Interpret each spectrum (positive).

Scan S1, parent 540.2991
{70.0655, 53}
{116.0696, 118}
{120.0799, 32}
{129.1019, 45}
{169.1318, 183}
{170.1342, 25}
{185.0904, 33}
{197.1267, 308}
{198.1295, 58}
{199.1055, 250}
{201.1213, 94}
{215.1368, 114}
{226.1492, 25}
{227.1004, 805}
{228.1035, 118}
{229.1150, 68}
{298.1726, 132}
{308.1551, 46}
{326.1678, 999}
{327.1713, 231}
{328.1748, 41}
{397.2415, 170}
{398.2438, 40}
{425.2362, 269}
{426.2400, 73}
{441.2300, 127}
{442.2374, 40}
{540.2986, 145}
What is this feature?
Fragments with one fitting formula: 116.0696 C5H10NO2+, 70.0655 C4H8N+. Elutes at 3.4 min.

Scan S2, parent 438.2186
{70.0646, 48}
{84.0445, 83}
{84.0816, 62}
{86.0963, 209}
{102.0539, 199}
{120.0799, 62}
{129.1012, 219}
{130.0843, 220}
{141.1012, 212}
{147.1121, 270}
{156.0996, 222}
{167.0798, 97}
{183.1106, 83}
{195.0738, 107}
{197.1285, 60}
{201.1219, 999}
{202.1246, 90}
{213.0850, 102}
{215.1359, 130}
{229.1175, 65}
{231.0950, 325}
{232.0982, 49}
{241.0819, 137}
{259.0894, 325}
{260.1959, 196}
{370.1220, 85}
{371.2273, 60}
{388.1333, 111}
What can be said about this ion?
Fragments with one fitting formula: 147.1121 C6H15N2O2+, 120.0799 C8H10N+, 102.0539 C4H8NO2+, 86.0963 C5H12N+, 84.0816 C5H10N+, 84.0445 C4H6NO+. Possible markers: 86.0963 (leucine or isoleucine immonium). Elutes at 3.4 min.

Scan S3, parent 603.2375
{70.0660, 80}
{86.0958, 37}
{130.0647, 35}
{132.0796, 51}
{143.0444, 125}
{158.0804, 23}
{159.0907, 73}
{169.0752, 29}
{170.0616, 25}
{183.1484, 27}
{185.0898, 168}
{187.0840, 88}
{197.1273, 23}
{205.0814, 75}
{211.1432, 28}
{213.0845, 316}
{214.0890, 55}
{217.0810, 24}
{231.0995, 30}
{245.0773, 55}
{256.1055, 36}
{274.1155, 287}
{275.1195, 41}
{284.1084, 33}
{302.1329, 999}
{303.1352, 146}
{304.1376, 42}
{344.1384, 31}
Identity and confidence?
Fragments with one fitting formula: 159.0907 C10H11N2+, 143.0444 C5H7N2O3+, 70.0660 C4H8N+. Elutes at 3.4 min.

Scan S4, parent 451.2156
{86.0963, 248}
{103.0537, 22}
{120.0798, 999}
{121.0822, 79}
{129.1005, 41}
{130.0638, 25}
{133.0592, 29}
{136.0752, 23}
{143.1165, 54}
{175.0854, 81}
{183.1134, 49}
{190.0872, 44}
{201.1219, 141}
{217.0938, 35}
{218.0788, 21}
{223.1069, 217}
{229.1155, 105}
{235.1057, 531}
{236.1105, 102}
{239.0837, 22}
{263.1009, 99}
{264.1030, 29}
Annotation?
Fragments with one fitting formula: 120.0798 C8H10N+, 86.0963 C5H12N+. Possible markers: 120.0798 (phenylalanine immonium), 86.0963 (leucine or isoleucine immonium). Elutes at 3.5 min.

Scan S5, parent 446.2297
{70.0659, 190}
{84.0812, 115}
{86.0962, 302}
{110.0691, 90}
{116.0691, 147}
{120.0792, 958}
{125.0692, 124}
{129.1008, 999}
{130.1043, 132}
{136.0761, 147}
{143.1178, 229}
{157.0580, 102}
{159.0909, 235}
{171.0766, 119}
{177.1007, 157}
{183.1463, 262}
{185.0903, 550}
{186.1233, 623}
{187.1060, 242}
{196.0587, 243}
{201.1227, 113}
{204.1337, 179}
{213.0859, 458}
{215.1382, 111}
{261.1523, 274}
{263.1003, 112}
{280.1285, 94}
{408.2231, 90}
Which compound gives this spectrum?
Fragments with one fitting formula: 159.0909 C10H11N2+, 136.0761 C8H10NO+, 86.0962 C5H12N+, 84.0812 C5H10N+, 70.0659 C4H8N+. Possible markers: 159.0909 (tryptophan immonium), 86.0962 (leucine or isoleucine immonium), 70.0659 (proline immonium). Elutes at 3.5 min.

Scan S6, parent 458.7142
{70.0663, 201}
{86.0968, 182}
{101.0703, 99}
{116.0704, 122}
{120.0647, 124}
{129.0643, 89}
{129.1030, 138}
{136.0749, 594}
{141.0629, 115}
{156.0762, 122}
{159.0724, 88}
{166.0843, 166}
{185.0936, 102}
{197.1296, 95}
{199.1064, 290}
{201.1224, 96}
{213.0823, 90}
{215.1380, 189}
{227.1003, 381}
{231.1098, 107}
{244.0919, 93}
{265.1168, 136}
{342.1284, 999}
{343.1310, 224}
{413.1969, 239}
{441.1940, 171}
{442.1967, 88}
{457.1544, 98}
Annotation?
Fragments with one fitting formula: 156.0762 C6H10N3O2+, 129.1030 C6H13N2O+, 120.0647 C4H10NO3+, 116.0704 C5H10NO2+, 101.0703 C4H9N2O+, 86.0968 C5H12N+. Possible markers: 86.0968 (leucine or isoleucine immonium). Elutes at 3.5 min.

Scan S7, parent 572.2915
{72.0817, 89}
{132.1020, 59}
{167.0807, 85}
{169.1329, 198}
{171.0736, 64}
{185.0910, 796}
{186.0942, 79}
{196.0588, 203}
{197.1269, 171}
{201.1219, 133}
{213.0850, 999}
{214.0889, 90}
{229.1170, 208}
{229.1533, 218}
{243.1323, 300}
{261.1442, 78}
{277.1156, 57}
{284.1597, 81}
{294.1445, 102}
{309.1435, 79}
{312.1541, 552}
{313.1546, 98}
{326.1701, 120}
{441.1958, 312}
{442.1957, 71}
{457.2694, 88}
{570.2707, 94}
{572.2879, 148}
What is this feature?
Fragments with one fitting formula: 132.1020 C6H14NO2+, 72.0817 C4H10N+. Elutes at 3.6 min.

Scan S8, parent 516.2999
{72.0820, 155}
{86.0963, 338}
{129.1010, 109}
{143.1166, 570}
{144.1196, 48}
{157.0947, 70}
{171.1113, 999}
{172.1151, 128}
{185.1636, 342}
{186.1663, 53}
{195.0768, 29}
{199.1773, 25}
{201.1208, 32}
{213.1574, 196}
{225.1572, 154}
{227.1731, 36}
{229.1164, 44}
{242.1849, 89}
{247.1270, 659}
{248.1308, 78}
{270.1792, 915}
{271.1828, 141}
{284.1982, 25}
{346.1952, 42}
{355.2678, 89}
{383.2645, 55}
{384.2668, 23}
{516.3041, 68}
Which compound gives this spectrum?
Ion C23H42N5O8+, likely [M+H]+ of C23H41N5O8; structure open. A better scan would help confirm this. Elutes at 3.6 min.

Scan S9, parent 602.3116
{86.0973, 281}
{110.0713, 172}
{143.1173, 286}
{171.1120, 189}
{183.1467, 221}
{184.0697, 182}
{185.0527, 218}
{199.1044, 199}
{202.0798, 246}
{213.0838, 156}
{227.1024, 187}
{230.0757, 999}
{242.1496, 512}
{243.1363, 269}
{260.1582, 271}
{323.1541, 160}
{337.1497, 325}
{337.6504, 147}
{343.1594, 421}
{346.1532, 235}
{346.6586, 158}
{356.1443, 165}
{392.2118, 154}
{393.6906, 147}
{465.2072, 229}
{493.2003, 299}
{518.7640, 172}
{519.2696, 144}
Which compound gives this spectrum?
Ion C25H44N7O10+, likely [M+H]+ of C25H43N7O10; structure open. A better scan would help confirm this. Elutes at 3.6 min.

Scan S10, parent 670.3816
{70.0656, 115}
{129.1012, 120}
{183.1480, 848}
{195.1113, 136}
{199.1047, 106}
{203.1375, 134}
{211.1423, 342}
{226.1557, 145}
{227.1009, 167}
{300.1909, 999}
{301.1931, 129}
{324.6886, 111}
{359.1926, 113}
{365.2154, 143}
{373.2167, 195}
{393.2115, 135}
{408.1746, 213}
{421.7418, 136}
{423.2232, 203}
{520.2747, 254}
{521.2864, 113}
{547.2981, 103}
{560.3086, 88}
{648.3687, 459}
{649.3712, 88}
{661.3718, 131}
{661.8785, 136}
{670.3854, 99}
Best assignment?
Fragments with one fitting formula: 70.0656 C4H8N+. Elutes at 3.7 min.

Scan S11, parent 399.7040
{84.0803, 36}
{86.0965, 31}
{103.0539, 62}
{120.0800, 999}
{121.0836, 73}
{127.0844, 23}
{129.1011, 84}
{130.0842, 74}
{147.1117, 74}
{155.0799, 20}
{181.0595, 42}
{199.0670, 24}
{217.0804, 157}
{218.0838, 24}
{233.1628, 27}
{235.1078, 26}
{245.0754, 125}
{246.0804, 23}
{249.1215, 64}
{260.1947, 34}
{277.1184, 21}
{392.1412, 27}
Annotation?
Fragments with one fitting formula: 147.1117 C6H15N2O2+, 120.0800 C8H10N+, 103.0539 C8H7+. Possible markers: 120.0800 (phenylalanine immonium). Elutes at 3.7 min.

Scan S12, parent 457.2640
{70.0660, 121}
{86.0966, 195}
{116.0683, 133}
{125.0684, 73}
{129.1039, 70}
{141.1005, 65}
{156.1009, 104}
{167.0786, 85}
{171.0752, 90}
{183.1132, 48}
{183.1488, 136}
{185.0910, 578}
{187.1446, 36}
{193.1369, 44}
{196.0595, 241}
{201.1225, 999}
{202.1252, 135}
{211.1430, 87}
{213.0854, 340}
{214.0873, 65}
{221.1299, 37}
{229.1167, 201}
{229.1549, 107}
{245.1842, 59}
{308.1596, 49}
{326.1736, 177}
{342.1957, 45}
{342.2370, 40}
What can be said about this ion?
Tentative composition C21H37N4O7+. The call may need more than this one scan. Elutes at 3.7 min.

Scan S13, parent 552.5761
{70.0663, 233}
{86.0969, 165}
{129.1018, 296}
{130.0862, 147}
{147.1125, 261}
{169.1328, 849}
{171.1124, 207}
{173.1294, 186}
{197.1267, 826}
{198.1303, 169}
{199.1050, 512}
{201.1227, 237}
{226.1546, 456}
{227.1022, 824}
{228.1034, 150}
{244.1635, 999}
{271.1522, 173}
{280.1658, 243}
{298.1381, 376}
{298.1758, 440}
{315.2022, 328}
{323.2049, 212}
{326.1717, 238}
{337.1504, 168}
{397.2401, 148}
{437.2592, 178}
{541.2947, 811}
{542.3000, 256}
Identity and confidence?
Fragments with one fitting formula: 147.1125 C6H15N2O2+, 86.0969 C5H12N+. Possible markers: 86.0969 (leucine or isoleucine immonium). Elutes at 3.7 min.

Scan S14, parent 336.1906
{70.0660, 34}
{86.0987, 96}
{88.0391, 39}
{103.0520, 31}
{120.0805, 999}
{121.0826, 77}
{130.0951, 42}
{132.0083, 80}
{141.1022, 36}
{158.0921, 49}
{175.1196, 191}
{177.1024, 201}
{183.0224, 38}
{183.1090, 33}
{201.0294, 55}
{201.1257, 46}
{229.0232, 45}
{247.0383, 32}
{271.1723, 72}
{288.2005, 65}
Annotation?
Tentative composition C18H22N7+. The call may need more than this one scan. Elutes at 3.8 min.

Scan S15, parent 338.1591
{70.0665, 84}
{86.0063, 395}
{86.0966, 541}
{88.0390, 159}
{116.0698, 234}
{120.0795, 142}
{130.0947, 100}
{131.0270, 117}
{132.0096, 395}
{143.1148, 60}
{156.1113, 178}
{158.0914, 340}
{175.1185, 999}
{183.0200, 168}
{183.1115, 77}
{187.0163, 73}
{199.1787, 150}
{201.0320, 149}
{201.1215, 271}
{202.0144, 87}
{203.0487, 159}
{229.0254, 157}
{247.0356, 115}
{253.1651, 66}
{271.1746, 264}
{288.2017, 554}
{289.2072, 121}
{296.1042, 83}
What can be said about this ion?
Fragments with one fitting formula: 158.0914 C6H12N3O2+, 116.0698 C5H10NO2+, 88.0390 C3H6NO2+, 86.0966 C5H12N+. Possible markers: 86.0966 (leucine or isoleucine immonium). Elutes at 3.8 min.

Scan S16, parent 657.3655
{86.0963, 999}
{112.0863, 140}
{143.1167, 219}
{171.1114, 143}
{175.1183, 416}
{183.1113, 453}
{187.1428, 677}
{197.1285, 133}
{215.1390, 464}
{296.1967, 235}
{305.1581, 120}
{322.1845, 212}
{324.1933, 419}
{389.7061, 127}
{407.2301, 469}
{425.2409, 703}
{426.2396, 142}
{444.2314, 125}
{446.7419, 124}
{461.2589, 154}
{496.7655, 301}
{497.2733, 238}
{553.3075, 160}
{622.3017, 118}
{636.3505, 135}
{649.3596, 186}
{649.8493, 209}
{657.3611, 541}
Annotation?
Fragments with one fitting formula: 112.0863 C5H10N3+, 86.0963 C5H12N+. Possible markers: 86.0963 (leucine or isoleucine immonium). Elutes at 4.0 min.

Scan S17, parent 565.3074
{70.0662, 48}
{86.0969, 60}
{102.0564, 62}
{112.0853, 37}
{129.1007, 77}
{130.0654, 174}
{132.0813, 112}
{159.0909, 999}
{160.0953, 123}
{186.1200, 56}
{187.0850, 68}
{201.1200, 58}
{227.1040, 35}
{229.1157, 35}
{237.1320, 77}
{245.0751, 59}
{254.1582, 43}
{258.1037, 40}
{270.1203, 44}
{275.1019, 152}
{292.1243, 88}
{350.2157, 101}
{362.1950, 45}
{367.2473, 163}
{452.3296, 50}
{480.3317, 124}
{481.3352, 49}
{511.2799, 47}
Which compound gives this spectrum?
Fragments with one fitting formula: 159.0909 C10H11N2+, 132.0813 C9H10N+, 130.0654 C9H8N+, 86.0969 C5H12N+. Possible markers: 159.0909 (tryptophan immonium), 130.0654 (indole methylene). Elutes at 4.0 min.

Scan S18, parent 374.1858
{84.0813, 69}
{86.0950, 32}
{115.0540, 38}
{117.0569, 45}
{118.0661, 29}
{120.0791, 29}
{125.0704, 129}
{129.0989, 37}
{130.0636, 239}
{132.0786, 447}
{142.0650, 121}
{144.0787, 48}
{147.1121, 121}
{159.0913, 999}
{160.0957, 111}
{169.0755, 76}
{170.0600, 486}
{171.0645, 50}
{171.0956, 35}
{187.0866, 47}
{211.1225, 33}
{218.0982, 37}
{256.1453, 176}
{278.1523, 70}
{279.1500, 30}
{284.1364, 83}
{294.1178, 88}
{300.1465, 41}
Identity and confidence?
Fragments with one fitting formula: 159.0913 C10H11N2+, 147.1121 C6H15N2O2+, 142.0650 C10H8N+, 84.0813 C5H10N+. Possible markers: 159.0913 (tryptophan immonium). Elutes at 4.1 min.

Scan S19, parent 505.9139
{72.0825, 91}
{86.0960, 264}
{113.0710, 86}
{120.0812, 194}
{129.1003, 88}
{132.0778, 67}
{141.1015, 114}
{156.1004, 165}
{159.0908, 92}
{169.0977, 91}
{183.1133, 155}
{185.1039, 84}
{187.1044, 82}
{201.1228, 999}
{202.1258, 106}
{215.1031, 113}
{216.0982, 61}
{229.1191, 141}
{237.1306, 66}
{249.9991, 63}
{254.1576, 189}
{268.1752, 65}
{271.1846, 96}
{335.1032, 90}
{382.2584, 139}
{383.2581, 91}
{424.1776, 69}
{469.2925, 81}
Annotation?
Fragments with one fitting formula: 159.0908 C10H11N2+, 120.0812 C8H10N+, 113.0710 C5H9N2O+, 86.0960 C5H12N+. Possible markers: 120.0812 (phenylalanine immonium), 86.0960 (leucine or isoleucine immonium). Elutes at 4.2 min.

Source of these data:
Source given for the study: food metagenome
Mass spectrometer: maXis
Material: ground meat
Method: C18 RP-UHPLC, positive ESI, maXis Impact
Extract: ethanol-water (19:1)
Strain: conventional ground beef
Study: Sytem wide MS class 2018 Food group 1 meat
Keywords: meat, food, GFOP
